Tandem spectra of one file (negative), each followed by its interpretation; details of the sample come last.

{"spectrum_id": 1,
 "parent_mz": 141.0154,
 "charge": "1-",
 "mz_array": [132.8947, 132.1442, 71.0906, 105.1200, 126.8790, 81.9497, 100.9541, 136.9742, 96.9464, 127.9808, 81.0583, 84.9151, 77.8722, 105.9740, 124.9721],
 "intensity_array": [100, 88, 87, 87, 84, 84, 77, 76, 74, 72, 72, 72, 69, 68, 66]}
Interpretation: Likely inorganic or metal-containing ion. tR 586 s. CE 30.

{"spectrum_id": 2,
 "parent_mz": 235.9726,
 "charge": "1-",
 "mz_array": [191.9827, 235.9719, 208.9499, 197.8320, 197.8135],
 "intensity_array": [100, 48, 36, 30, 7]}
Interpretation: Tentative composition C4H8Cl2NO6-. tR 654 s. CE 30.
Fragment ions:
  191.9827 = C3H8Cl2NO4- (loss of CO2)
  235.9719 = C4H8Cl2NO6- precursor

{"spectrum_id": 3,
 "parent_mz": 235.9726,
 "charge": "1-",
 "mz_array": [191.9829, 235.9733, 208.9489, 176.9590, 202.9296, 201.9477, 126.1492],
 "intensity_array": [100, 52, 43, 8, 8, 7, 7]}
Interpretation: Likely inorganic or metal-containing ion. tR 684 s. CE 30.

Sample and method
Mass spectrometer: Thermo Q Exactive Plus Orbitrap
Method: CSH, negative mode
Run type: pooled QC
Sample metadata: material: Jejunum
Data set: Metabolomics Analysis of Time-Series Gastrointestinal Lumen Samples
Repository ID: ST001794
